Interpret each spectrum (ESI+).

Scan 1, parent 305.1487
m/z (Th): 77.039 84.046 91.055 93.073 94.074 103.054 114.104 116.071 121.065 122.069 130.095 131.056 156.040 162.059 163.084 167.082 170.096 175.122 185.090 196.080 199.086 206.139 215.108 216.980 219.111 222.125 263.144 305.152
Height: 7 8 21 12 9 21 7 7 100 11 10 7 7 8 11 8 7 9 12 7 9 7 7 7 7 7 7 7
annotation: [C6H5+] - [C7H7+] - - [C8H7+] - [C5H10NO2+] [C8H9O+] - - - - - - [C8H11N2O2+] [C12H12N+] [C11H15N2+] - - [C12H11N2O+] - [C14H15O2+ loss of C2H6N2O2] - - - - [C16H21N2O4+ precursor]
Call: Ion C16H21N2O4+, likely [M+H]+ of C16H20N2O4; structure open. A better scan would help confirm this. Confidence 0.75. Retention 1.0 min.

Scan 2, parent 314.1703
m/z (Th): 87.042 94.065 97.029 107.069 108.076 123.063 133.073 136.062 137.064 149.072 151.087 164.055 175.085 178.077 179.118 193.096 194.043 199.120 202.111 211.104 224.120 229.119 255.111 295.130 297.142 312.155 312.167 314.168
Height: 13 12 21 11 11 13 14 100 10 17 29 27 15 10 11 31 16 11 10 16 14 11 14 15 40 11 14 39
annotation: - [C6H8N+] [C5H5O2+] - - - - [C7H8N2O+•] - [C8H9N2O+] [C8H11N2O+] [C5H10NO5+] - - [C10H15N2O+] [C10H13N2O2+] - - [C12H14N2O+•] - - [C10H17N2O4+ loss of C4H7NO] [C12H17NO5+•] - [C14H21N2O5+ loss of NH3] - - -
Call: Ion C14H24N3O5+, likely [M+NH4]+ of C14H20N2O5; structure open. A better scan would help confirm this. Confidence 0.78. Retention 1.1 min.

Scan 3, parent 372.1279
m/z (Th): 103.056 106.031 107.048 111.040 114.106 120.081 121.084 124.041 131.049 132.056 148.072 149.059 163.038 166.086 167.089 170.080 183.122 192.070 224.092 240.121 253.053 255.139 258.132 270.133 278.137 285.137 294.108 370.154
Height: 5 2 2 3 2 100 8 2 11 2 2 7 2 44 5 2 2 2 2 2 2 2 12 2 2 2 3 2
annotation: - - - - - [C8H10N+] - - [C9H7O+] - - [C9H9O2+] - [C9H12NO2+] - - - - - - - - [C12H20NO5+] - - - - -
Call: Ion C16H22NO9+, likely [M+H]+ of C16H21NO9; structure open. Class: Carboxylic acids and derivatives. Confidence 0.86. Retention 1.4 min.

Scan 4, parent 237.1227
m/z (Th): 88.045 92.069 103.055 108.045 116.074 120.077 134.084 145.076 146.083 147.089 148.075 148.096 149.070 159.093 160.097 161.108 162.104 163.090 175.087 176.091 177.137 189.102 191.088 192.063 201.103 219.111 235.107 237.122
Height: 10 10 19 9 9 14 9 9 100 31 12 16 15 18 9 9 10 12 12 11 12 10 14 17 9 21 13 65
annotation: - - [C8H7+] [C6H6NO+] - - - [C9H9N2+ loss of C3H8O3] [C9H10N2+•] - [C9H10NO+ loss of C3H7NO2] [C6H14NO3+ loss of C6H3N] [C8H9N2O+ loss of C4H8O2] [C10H11N2+ loss of C2H6O3] [C7H14NO3+ loss of C5H3N] [C10H13N2+ loss of C2H4O3] [C11H14O+•] - [C10H11N2O+ loss of C2H6O2] - - [C11H13N2O+ loss of CH4O2] - - [C12H13N2O+ loss of 2 H2O] - - [C12H17N2O3+ precursor]
Call: Ion formula probably C12H17N2O3+. Confidence 0.70. Retention 1.4 min.

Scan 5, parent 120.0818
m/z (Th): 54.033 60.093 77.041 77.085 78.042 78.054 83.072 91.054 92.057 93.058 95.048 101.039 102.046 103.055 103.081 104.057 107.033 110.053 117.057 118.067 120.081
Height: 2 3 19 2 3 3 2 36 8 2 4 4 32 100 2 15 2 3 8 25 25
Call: Mass differences fit NH3 to 103.055. By mass alone: 103.055 C8H7+, 91.054 C7H7+. Commonly read as 91.054 (benzyl or tropylium), though other structures fit. No formula scored well. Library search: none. Retention 1.3 min.

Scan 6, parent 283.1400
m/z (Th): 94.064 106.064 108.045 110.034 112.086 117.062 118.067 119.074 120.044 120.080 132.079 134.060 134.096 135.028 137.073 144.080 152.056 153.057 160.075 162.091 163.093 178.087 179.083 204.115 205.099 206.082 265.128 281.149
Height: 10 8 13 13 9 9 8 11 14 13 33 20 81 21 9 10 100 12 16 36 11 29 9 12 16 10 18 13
annotation: [C6H8N+] [C7H8N+] [C6H6NO+] [C4H4N3O+] [C5H10N3+] - - [C8H9N+•] [C7H6NO+] [C8H10N+] - [C8H8NO+] [C9H12N+] - - [C10H10N+] - [C11H7N+•] - [C10H12NO+] - [C10H12NO2+] - [C11H14N3O+ loss of CH5NO3] - [C11H12NO3+ loss of CH7N3O] [C12H17N4O3+ loss of H2O] -
Call: Ion C12H19N4O4+, likely [M+H]+ of C12H18N4O4; structure open. Class: Carboxylic acids and derivatives. A better scan would help confirm this. Confidence 0.87. Retention 1.6 min.

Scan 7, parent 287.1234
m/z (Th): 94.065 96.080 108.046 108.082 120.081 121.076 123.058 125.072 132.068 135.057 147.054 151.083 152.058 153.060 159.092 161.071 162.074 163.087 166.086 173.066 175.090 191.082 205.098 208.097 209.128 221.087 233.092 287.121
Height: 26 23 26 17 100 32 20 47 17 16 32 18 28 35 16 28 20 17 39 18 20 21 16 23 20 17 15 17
annotation: [C6H8N+] [C6H10N+] - [C7H10N+] [C8H10N+] [C7H9N2+] - [C6H9N2O+] [C8H8N2+•] - - - [C7H8N2O2+•] - [C10H11N2+] [C9H9N2O+] - [C9H11N2O+] [C9H12NO2+] - - [C10H11N2O2+ loss of C2H8O4] [C11H13N2O2+ loss of CH6O4] [C11H14NO3+ loss of CH5NO3] [C11H17N2O2+ loss of CH2O4] - [C12H13N2O3+ loss of 3 H2O] [C12H19N2O6+ precursor]
Call: Ion C12H19N2O6+, likely [M+H]+ of C12H18N2O6; structure open. A better scan would help confirm this. Confidence 0.72. Retention 1.3 min.
Possible structures (probability): Deoxyfructosazine, OCC(O)C(O)Cc1cnc(C(O)C(O)C(O)CO)cn1 as [M+H-H2O]+, p=9%; Cc1ccc(N(O)O)cc1NC1OCC(O)C(O)C1O as [M+H]+, p=3%; something else, p=88%

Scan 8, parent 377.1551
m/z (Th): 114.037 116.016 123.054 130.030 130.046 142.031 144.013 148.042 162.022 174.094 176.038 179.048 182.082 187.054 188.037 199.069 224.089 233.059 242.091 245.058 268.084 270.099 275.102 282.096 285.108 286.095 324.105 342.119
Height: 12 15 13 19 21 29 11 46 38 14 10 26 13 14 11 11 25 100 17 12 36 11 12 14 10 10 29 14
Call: Ion formula probably C15H25N2O9+. A better scan would help confirm this. Retention 1.0 min.

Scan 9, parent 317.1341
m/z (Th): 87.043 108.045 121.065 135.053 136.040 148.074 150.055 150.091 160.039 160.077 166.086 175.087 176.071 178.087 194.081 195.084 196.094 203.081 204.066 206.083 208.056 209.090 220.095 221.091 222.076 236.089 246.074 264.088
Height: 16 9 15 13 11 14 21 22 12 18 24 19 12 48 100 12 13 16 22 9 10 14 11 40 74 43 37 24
annotation: [C4H7O2+] [C6H6NO+] [C8H9O+] - [C7H6NO2+] - [C8H8NO2+] [C9H12NO+] [C9H6NO2+] [C10H10NO+] [C9H12NO2+] [C10H11N2O+] [C10H10NO2+] [C10H12NO2+] [C10H12NO3+] - - [C11H11N2O2+] [C11H10NO3+] [C11H12NO3+] - - - [C11H13N2O3+ loss of C2H8O4] [C11H12NO4+ loss of C2H9NO3] - [C10H14O7+•] [C13H14NO5+ loss of 2 H2O + NH3]
Call: Ion formula probably C13H21N2O7+. Confidence 0.61. Retention 1.6 min.

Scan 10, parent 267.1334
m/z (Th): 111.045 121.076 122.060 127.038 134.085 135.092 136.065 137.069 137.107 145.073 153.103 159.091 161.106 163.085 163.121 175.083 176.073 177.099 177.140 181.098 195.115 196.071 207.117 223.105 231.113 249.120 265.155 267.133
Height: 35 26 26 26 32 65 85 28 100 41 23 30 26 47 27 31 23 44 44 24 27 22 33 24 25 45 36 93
annotation: [C6H7O2+] [C7H9N2+] [C7H8NO+] [C6H7O3+] - [C8H11N2+] - - [C8H13N2+] - [C8H13N2O+] [C10H11N2+] [C10H13N2+] - - - - - - [C9H13N2O2+ loss of C4H6O2] - - - - [C13H15N2O2+ loss of 2 H2O] - - [C13H19N2O4+ precursor]
Call: Ion C13H19N2O4+, likely [M+H]+ of C13H18N2O4; structure open. A better scan would help confirm this. Confidence 0.72. Retention 1.1 min.

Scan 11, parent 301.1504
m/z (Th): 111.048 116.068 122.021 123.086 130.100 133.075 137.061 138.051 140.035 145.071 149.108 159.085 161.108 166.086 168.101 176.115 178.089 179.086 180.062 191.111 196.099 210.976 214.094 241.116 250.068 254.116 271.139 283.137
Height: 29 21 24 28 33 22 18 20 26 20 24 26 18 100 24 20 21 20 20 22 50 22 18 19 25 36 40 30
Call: Mass differences fit CH2O to 271.139. By mass alone: 140.035 C6H6NO3+. No formula scored well. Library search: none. Retention 1.2 min.

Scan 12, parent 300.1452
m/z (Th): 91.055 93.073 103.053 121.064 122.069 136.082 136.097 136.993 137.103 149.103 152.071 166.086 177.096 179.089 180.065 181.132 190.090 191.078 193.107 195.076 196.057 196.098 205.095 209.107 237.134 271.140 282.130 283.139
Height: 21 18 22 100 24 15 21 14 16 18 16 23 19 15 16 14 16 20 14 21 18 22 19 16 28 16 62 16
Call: By mass alone: 136.097 C5H14NO3+, 91.055 C7H7+. Commonly read as 91.055 (benzyl or tropylium), though other structures fit. No formula scored well. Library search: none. Retention 1.0 min.

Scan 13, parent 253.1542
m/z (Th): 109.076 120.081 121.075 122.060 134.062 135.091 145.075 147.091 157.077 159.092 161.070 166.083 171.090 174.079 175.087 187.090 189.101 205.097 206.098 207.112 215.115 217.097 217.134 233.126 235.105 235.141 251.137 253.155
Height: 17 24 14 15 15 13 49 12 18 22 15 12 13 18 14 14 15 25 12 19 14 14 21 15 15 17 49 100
annotation: [C6H9N2+] [C8H10N+] [C7H9N2+] [C7H8NO+] - [C8H11N2+] - [C9H11N2+] [C10H9N2+ loss of C3H12O3] [C10H11N2+ loss of C3H10O3] - - - [C10H10N2O+•] [C10H11N2O+ loss of C3H10O2] - [C11H13N2O+ loss of C2H8O2] [C11H13N2O2+ loss of C2H8O] - [C11H15N2O2+ loss of C2H6O] - - [C13H17N2O+ loss of 2 H2O] - - - - [C13H21N2O3+ precursor]
Call: Ion C13H21N2O3+, likely [M+H]+ of C13H20N2O3; structure open. Confidence 0.73. Retention 1.2 min.

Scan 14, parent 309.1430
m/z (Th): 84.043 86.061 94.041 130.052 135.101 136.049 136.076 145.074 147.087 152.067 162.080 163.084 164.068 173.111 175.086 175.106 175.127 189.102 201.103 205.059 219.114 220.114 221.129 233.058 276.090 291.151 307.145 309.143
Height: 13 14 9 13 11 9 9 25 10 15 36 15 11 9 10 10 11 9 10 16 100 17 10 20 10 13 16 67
annotation: - - - [C8H6N2+•] [C6H15O3+] - [C8H10NO+] - - - - - - - [C10H11N2O+] - - [C11H13N2O+] [C12H13N2O+] - [C12H15N2O2+ loss of C3H6O3] - [C12H17N2O2+ loss of C3H4O3] - - - - [C15H21N2O5+ precursor]
Call: Ion formula probably C15H21N2O5+. A better scan would help confirm this. Confidence 0.61. Retention 1.0 min.

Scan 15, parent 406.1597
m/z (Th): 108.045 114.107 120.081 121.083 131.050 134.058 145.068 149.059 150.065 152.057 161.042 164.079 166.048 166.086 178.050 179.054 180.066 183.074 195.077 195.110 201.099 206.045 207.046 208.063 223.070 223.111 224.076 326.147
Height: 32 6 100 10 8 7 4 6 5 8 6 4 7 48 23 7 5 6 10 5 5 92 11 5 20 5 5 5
annotation: [C6H6NO+] - [C8H10N+] - [C9H7O+] - - [C9H9O2+] [C7H8N3O+] - - - - [C9H12NO2+] [C9H8NO3+] - [C9H10NO3+] - [C9H11N2O3+] - - [C10H8NO4+] - - [C10H11N2O4+] [C16H15O+] - -
Call: Ion C19H24N3O7+, likely [M+H]+ of C19H23N3O7; structure open. Confidence 0.83. Retention 1.4 min.

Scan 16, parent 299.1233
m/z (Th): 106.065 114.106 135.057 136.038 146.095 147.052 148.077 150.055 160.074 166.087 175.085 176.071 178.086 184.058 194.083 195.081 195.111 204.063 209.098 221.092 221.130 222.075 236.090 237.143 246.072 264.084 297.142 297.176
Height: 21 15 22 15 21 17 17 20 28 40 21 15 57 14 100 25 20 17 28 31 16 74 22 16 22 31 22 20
annotation: [C7H8N+] - - - - - [C9H10NO+] [C8H8NO2+] - [C9H12NO2+] - [C10H10NO2+] [C10H12NO2+] - [C10H12NO3+] - - - - [C11H13N2O3+ loss of C2H6O3] - [C11H12NO4+ loss of C2H7NO2] [C12H14NO4+ loss of CH5NO2] - - - - -
Call: Ion formula probably C13H19N2O6+. Confidence 0.61. Retention 1.6 min.

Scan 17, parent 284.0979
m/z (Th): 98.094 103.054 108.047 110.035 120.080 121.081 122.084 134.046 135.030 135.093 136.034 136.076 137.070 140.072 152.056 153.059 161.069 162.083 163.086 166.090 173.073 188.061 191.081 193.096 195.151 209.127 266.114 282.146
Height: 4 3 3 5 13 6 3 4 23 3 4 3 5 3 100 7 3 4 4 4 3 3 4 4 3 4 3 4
annotation: - - - [C4H4N3O+] [C8H10N+] - - [C5H4N5+] - - - - - - - - - - - - - - - - - - - -
Call: Ion C10H14N5O5+, likely [M+H]+ of C10H13N5O5; structure open. Class: Purine nucleosides. Confidence 0.90. Retention 1.3 min.
Possible structures for C10H13N5O5 [M+H]+ (probability): Guanosine, Nc1nc2c(ncn2C2OC(CO)C(O)C2O)c(=O)[nH]1, p=10%; Crotonoside, Nc1nc(O)nc2c1ncn2C1OC(CO)C(O)C1O, p=8%; something else, p=82%

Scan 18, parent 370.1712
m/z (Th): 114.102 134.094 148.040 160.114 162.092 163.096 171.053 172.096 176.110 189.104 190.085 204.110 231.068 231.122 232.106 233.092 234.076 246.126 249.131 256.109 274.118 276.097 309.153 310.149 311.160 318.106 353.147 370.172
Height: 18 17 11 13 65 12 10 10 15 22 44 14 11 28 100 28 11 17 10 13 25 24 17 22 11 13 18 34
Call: Mass differences fit NH3 to 353.147, C2H4O2 to 310.149. No formula scored well. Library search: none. Retention 0.9 min.

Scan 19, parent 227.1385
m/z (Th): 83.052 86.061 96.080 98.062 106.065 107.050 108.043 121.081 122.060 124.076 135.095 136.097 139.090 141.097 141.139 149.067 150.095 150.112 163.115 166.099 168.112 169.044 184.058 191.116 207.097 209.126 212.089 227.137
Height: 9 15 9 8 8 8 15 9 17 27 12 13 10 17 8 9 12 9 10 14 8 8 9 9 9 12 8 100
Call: Ion formula probably C11H19N2O3+. Retention 1.1 min.

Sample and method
Species: Solanum tuberosum
MS platform: maXis Impact
Study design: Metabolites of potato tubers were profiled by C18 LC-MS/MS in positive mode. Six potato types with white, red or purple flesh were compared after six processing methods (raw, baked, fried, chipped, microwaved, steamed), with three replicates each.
Preparation in this study: Potato samples processed by six cooking methods, extracted, 5 ul injected on C18 reversed-phase UHPLC, Bruker maXis Impact, positive-mode LC-MS/MS.
Material: potato tuber
Strain: Russet Burbank
Method: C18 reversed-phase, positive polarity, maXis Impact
Flesh color: White
Treatment: Fries
Dataset: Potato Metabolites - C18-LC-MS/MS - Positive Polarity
